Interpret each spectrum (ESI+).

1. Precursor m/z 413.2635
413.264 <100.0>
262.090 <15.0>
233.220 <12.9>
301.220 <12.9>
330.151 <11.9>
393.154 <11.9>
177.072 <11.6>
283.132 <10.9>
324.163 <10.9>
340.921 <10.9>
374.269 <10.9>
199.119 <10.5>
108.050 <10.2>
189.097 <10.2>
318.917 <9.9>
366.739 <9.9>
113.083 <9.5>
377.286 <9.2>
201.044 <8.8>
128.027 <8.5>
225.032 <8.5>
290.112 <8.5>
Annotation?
Tentative composition C24H38NaO4+. Another ion of the same compound would help confirm this. RT 233 s.

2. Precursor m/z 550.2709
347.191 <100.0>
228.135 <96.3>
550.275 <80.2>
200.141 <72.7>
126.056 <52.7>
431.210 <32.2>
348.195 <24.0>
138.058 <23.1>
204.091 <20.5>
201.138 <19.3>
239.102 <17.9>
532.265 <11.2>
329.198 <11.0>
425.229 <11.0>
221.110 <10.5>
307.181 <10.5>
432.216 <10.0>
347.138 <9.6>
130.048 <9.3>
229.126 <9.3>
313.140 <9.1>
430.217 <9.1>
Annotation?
Neutral losses: H2O to 532.265, C8H13NO5 to 347.191. No formula scored well. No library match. RT 38 s.

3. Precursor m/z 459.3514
165.093 <100.0> [C10H13O2+]
289.254 <14.6> [C20H33O+]
155.019 <10.2>
339.318 <9.6>
457.248 <9.6>
134.064 <8.2>
307.268 <8.2>
250.132 <8.0>
277.998 <8.0>
177.111 <7.7>
310.264 <7.7>
97.102 <7.4> [C7H13+]
359.175 <7.4>
360.249 <7.4>
177.089 <7.1>
123.114 <6.9>
138.113 <6.9>
184.079 <6.9>
199.004 <6.9>
415.188 <6.9>
440.758 <6.9>
166.085 <6.3>
What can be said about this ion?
Tentative composition C29H47O4+. This scan alone may not settle the call. RT 379 s.

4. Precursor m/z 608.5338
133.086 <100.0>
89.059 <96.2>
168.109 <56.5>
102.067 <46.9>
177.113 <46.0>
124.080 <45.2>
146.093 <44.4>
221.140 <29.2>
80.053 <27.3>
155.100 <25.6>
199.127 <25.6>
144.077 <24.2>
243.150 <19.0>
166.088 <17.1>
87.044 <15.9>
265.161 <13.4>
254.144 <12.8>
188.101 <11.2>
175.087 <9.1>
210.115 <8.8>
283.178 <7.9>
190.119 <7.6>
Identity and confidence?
Low-mass fragments fit 89.059 C4H9O2+, 87.044 C4H7O2+. Commonly read as 89.059 (polyethylene glycol unit), though other structures fit. No formula scored well. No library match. RT 260 s.

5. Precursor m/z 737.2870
133.087 <100.0>
89.059 <65.5>
297.122 <58.7>
583.258 <57.3>
177.110 <42.9>
124.081 <33.4>
102.070 <27.4>
166.092 <25.3>
144.075 <23.9> [C3H11N3NaO2+]
584.256 <23.6>
188.098 <23.1>
146.090 <21.7>
190.120 <20.9>
715.298 <20.9>
265.165 <19.3>
199.128 <18.5>
168.106 <17.7>
716.295 <17.1>
210.116 <16.6>
221.125 <15.5>
613.360 <14.9>
510.568 <13.6>
What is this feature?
Tentative composition C38H42N4NaO10+. Another ion of the same compound would help confirm this. RT 259 s.

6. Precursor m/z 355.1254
355.129 <100.0> [precursor]
323.100 <74.6> [C16H16N2NaO4+ loss of CH4O]
339.681 <12.7>
296.036 <12.0>
300.147 <11.7>
346.659 <11.0>
313.110 <10.7>
321.139 <10.0>
222.117 <9.3>
291.064 <9.3>
313.919 <9.3>
145.102 <8.6> [C11H13+]
256.146 <8.6>
289.035 <8.2>
288.923 <7.6>
173.133 <7.2> [C13H17+]
212.099 <7.2>
331.087 <7.2>
162.942 <6.9>
203.053 <6.9>
279.110 <6.9> [C15H16N2NaO2+ loss of C2H4O3]
324.119 <6.9>
Identity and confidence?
C17H20N2NaO5+; most likely C17H20N2O5 as [M+Na]+. No structure assigned. Another ion of the same compound would help confirm this. RT 193 s.

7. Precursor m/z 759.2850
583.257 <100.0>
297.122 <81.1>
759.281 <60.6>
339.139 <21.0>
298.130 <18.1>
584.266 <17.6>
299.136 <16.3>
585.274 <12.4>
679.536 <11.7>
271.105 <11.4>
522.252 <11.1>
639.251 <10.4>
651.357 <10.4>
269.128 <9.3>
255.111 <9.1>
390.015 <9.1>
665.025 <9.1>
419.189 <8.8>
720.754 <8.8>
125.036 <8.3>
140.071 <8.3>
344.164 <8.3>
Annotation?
Neutral losses: C6H8O6 to 583.257. Ranked ion formulas (unconfirmed): C42H44N2NaO10+ 0.16. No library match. RT 283 s.

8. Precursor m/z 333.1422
301.118 <100.0> [C16H17N2O4+ loss of CH4O]
255.114 <71.7> [C15H15N2O2+ loss of C2H6O3]
331.212 <34.9>
227.120 <34.0> [C14H15N2O+]
256.117 <29.2>
149.059 <28.9> [C9H9O2+]
212.098 <21.5>
283.108 <15.1> [C16H15N2O3+ loss of CH6O2]
227.079 <14.0>
210.096 <12.3>
214.107 <12.1> [C10H16NO4+]
169.080 <10.6>
241.101 <9.4>
143.076 <9.1>
240.077 <8.9>
301.183 <8.7>
279.122 <7.9> [C15H19O5+ loss of C2H2N2]
127.037 <7.4>
242.102 <7.4> [C11H16NO5+ loss of C6H5N]
307.188 <7.4>
151.099 <7.0>
237.931 <6.8>
Best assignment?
C17H21N2O5+; most likely C17H20N2O5 as [M+H]+. No structure assigned. This scan alone may not settle the call. RT 193 s.

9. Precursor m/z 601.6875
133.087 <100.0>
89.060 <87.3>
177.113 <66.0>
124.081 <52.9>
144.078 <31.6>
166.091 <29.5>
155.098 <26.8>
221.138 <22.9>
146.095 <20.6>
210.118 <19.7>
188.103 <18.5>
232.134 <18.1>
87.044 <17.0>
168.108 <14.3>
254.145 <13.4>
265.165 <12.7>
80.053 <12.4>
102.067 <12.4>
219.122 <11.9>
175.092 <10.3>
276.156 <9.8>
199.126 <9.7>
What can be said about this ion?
Low-mass fragments fit 89.060 C4H9O2+, 87.044 C4H7O2+. Commonly read as 89.060 (polyethylene glycol unit), though other structures fit. No formula scored well. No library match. RT 258 s.

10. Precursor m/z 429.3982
109.103 <100.0> [C8H13+]
427.311 <33.6>
127.115 <11.7>
226.954 <11.3>
90.977 <8.9>
346.018 <7.2>
427.227 <7.0>
141.058 <6.0>
110.106 <5.8>
427.358 <5.8>
294.947 <5.6>
393.374 <5.4> [C26H49O2+ loss of 2 H2O]
358.304 <5.2>
267.269 <5.0> [C18H35O+]
115.077 <4.6> [C6H11O2+]
85.102 <4.4> [C6H13+]
266.290 <4.2>
340.702 <4.0>
137.137 <3.6>
181.104 <3.6>
256.903 <3.6>
427.178 <3.6>
What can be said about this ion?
Tentative composition C26H53O4+. Another ion of the same compound would help confirm this. RT 495 s.

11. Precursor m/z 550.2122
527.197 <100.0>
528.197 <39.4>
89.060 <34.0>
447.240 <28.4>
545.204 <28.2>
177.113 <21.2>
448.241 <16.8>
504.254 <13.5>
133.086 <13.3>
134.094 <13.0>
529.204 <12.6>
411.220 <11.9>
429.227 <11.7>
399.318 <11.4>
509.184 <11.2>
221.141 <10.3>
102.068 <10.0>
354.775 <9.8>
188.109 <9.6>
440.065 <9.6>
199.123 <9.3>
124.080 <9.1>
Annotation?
Low-mass fragments fit 89.060 C4H9O2+. Commonly read as 89.060 (polyethylene glycol unit), though other structures fit. No formula scored well. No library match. RT 248 s.

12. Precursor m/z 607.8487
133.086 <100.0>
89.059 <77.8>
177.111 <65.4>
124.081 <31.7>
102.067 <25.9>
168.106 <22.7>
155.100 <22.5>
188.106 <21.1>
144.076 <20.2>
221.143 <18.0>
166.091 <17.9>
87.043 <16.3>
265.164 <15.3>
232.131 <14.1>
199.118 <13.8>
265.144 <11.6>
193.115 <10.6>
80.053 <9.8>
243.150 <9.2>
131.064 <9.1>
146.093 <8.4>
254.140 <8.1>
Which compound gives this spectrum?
Low-mass fragments fit 89.059 C4H9O2+, 87.043 C4H7O2+. Commonly read as 89.059 (polyethylene glycol unit), though other structures fit. No formula scored well. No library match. RT 258 s.

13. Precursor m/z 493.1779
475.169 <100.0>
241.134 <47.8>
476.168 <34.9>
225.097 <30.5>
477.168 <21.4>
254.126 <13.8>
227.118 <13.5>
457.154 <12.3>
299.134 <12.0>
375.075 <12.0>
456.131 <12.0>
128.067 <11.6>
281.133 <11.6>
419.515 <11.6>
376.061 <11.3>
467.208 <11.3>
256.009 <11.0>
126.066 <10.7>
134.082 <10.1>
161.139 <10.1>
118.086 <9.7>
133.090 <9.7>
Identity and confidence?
Neutral losses: H2O to 475.169. Low-mass fragments fit 161.139 C6H17N4O+, 134.082 C5H12NO3+, 118.086 C5H12NO2+. Ranked ion formulas (unconfirmed): C22H26FN4O8+ 0.16. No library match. RT 200 s.

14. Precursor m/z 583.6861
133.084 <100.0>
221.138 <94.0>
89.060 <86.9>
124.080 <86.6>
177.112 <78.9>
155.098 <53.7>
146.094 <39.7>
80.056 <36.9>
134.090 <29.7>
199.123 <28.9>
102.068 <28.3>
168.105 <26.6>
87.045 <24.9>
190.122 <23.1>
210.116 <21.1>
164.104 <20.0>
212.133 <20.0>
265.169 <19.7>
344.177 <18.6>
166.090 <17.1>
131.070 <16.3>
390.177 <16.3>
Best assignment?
Low-mass fragments fit 89.060 C4H9O2+, 87.045 C4H7O2+. Commonly read as 89.060 (polyethylene glycol unit), though other structures fit. No formula scored well. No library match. RT 259 s.

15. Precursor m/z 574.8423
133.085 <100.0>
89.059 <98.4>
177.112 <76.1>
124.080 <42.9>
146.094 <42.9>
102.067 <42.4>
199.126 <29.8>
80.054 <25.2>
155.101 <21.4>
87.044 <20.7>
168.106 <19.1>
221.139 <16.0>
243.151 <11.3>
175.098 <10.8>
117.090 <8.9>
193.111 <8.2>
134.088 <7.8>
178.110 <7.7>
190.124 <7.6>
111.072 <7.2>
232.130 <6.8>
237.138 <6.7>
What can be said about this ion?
Low-mass fragments fit 89.059 C4H9O2+, 87.044 C4H7O2+. Commonly read as 89.059 (polyethylene glycol unit), though other structures fit. No formula scored well. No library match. RT 257 s.

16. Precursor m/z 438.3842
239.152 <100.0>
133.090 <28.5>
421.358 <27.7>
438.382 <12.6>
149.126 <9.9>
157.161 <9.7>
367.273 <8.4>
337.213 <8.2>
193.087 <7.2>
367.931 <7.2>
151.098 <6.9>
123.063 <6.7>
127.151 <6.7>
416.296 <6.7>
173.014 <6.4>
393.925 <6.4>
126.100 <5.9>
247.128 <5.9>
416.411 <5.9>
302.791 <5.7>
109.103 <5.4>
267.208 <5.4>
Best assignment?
Neutral losses: NH3 to 421.358. Low-mass fragments fit 109.103 C8H13+. No formula scored well. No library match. RT 404 s.

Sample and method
Organism or sample type: Homo sapiens
Instrument: impact
Study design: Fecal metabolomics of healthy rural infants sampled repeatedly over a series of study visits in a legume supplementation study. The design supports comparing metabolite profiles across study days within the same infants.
Clinical group: healthy
Time: day 0
Material: feces
Extract: ethanol-water (9:1)
Method: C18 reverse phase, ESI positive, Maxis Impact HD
Project: Malawi Legume Study
